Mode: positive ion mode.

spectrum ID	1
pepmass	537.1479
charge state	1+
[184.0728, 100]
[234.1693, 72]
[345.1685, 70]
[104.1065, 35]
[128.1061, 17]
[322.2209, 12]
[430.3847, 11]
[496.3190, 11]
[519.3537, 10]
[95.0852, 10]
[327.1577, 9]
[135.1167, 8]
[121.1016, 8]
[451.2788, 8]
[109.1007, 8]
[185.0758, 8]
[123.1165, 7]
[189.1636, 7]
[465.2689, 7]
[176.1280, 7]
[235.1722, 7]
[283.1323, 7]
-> Small ions: 135.1167 C10H15+, 123.1165 C9H15+, 109.1007 C8H13+, 104.1065 C5H14NO+, 95.0852 C7H11+. Commonly read as 104.1065 (choline), though other structures fit. Formula: undetermined. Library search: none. Retention 8.9 min.

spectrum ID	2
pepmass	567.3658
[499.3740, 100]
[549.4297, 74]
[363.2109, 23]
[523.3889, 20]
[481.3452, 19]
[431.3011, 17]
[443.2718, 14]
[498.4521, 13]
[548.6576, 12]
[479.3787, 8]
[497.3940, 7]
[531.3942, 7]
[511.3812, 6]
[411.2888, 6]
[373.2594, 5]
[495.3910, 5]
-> Best ion formula, uncertain: C35H51O6+. This scan alone may not settle the call. Some main peaks are unassigned, so the spectrum may be mixed. Retention 8.9 min.

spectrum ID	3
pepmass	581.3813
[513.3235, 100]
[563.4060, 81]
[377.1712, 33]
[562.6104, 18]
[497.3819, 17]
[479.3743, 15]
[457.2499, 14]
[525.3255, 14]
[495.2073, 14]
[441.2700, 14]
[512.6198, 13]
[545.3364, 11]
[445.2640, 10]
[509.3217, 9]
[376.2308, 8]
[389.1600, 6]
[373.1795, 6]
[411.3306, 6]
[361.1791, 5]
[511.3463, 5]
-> Best ion formula, uncertain: C36H53O6+. This scan alone may not settle the call. Some main peaks are unassigned, so the spectrum may be mixed. Retention 8.9 min.

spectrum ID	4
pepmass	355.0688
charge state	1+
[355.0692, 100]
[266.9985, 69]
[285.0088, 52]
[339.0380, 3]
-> Likely siloxane background ion. Estimated probability 0.95. Retention 8.9 min.

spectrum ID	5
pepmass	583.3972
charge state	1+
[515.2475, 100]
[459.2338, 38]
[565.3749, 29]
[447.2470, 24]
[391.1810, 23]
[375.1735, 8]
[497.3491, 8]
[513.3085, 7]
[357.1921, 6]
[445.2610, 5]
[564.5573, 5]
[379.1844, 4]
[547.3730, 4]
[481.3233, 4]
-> The ion is C36H55O6+. This scan alone may not settle the call. Some main peaks are unassigned, so the spectrum may be mixed. Retention 9.0 min.

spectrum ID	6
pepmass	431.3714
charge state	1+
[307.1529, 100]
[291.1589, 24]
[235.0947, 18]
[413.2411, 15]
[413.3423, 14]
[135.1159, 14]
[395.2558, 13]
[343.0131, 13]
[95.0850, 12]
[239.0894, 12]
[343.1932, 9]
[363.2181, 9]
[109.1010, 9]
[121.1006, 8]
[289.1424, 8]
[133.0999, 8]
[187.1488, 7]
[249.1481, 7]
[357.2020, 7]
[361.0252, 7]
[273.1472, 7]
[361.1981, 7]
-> Best ion formula, uncertain: C25H51O5+. This ion alone may not settle the call. Some main peaks are unassigned, so the spectrum may be mixed. Retention 9.0 min.

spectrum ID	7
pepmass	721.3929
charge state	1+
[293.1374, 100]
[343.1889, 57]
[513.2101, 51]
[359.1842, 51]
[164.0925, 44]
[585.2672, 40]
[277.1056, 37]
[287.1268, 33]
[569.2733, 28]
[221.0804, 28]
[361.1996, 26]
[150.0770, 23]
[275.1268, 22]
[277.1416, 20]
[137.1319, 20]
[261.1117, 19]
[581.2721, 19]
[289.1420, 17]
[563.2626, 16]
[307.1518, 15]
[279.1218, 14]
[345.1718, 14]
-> Small ions: 137.1319 C10H17+. Tentative formulas, best first: C42H57O10+, score 0.63. The first would be C42H56O10 as [M+H]+. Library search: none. Retention 9.0 min.

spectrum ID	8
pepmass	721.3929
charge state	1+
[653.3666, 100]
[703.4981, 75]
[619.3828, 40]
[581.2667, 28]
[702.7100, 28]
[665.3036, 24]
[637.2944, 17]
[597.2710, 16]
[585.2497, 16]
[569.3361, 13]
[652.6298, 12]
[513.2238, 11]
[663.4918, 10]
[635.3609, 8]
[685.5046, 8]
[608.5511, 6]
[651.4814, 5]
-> Best ion formula, uncertain: C43H53N4O6+. Retention 9.0 min.

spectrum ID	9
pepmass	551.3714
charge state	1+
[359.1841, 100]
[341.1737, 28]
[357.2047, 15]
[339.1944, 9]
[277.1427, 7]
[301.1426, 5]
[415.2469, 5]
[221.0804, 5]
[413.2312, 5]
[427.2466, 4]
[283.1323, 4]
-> C35H51O5+; most likely C35H50O5 as [M+H]+. No structure assigned. Likely class: Prenol lipids. Estimated probability 0.75. Retention 9.0 min.

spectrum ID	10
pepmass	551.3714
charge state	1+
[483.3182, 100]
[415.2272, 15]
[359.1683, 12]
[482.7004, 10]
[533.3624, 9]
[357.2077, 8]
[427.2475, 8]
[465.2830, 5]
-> Best ion formula, uncertain: C35H51O5+. This scan alone may not settle the call. Some main peaks are unassigned, so the spectrum may be mixed. Retention 9.0 min.

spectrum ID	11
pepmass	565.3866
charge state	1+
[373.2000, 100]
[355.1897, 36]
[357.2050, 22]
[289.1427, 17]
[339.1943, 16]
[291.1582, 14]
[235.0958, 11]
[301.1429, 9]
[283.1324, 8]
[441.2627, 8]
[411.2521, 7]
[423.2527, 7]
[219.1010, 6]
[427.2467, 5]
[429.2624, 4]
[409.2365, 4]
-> Best ion formula, uncertain: C36H53O5+. Estimated probability 0.88. Retention 9.0 min.

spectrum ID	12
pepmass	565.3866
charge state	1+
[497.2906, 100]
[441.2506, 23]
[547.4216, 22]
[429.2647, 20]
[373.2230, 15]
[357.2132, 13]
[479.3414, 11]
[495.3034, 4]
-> Best ion formula, uncertain: C36H53O5+. This scan alone may not settle the call. Some main peaks are unassigned, so the spectrum may be mixed. Retention 9.0 min.

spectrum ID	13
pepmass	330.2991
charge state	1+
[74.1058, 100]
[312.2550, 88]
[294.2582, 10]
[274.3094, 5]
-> Best ion formula, uncertain: C19H40NO3+. Some main peaks are unassigned, so the spectrum may be mixed. Retention 9.0 min.

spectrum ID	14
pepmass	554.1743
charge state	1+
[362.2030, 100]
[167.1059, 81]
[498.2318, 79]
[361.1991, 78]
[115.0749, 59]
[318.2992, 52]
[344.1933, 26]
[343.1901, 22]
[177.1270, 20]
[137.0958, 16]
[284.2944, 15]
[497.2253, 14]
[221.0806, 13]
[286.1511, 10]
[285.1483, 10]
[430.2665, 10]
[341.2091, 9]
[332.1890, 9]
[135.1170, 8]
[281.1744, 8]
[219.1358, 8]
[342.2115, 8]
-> Small ions: 137.0958 C9H13O+, 135.1170 C10H15+, 115.0749 C6H11O2+. Formula: undetermined. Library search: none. Retention 9.0 min.

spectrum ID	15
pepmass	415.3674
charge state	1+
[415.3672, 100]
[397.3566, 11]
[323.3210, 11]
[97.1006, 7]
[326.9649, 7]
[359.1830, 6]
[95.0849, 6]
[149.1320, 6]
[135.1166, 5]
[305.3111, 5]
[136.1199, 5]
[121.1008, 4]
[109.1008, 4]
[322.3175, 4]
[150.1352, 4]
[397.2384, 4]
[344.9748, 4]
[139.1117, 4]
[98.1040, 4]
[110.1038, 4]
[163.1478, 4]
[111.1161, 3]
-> Precursor loses H2O to 397.3566. Best ion formula, uncertain: C25H49O4+. The selected precursor is its M+2 isotope peak. Retention 9.0 min.

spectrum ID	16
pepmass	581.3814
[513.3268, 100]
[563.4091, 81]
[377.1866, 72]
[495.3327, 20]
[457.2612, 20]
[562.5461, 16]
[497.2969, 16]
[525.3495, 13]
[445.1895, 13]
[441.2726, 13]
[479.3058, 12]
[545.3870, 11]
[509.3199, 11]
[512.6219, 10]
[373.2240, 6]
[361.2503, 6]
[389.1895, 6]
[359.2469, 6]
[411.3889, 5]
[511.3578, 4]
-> Best ion formula, uncertain: C36H53O6+. This scan alone may not settle the call. Some main peaks are unassigned, so the spectrum may be mixed. Retention 9.1 min.

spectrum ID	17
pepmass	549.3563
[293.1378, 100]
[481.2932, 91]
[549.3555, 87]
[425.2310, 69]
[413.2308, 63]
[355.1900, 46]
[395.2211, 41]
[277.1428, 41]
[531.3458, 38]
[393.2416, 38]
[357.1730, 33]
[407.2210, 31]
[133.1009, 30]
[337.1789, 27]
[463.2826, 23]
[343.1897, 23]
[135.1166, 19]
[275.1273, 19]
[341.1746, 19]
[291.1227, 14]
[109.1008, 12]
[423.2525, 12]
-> Precursor loses H2O to 531.3458, C5H8 to 481.2932. Best ion formula, uncertain: C36H45N4O+. This scan alone may not settle the call. Estimated probability 0.76. Retention 9.1 min.

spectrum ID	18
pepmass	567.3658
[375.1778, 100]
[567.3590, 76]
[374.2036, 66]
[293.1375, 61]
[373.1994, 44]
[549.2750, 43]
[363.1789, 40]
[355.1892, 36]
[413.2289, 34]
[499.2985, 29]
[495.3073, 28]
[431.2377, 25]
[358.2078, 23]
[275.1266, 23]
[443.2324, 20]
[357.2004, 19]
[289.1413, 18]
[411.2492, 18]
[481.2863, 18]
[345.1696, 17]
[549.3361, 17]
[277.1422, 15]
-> Formula: undetermined. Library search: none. Retention 9.1 min.

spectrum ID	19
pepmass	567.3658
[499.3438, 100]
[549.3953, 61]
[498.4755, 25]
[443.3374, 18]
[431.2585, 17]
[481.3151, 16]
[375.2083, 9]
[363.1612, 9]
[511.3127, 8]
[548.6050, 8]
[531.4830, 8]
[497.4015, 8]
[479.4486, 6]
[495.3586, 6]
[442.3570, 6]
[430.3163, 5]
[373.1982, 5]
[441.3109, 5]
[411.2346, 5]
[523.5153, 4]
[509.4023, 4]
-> Best ion formula, uncertain: C35H51O6+. This scan alone may not settle the call. Retention 9.1 min.

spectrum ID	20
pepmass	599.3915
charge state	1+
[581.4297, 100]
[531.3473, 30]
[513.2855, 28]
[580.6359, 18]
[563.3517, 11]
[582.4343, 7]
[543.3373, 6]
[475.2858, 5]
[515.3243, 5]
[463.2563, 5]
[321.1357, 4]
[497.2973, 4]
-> Best ion formula, uncertain: C36H55O7+. Some main peaks are unassigned, so the spectrum may be mixed. Retention 9.1 min.

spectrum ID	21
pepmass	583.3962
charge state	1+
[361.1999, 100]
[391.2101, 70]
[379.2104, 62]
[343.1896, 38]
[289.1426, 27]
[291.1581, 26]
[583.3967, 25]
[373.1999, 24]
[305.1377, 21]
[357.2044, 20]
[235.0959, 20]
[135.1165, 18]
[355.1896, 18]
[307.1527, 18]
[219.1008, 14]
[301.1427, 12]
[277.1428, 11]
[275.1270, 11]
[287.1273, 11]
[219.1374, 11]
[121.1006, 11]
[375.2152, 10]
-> C36H55O6+; most likely C36H54O6 as [M+H]+. No structure assigned. Estimated probability 0.88. Retention 9.1 min.

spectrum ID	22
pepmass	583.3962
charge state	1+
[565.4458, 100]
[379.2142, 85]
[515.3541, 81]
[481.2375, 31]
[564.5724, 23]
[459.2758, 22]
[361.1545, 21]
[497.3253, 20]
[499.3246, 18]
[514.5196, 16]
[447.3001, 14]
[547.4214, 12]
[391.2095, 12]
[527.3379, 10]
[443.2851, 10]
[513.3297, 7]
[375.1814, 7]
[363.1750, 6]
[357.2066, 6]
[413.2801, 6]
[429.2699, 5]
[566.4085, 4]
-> The ion is C36H55O6+. This scan alone may not settle the call. Retention 9.1 min.

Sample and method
Source given for the study: soil microbial community
Instrument: LTQ Orbitrap Velos Pro
Preparation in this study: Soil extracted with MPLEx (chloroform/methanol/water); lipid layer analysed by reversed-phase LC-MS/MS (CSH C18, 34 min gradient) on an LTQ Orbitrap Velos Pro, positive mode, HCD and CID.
Time: 0 min after wet-up
Treatment: dry soil, no rewetting
Method: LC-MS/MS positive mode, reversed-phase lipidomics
Material: arid grassland soil
Project: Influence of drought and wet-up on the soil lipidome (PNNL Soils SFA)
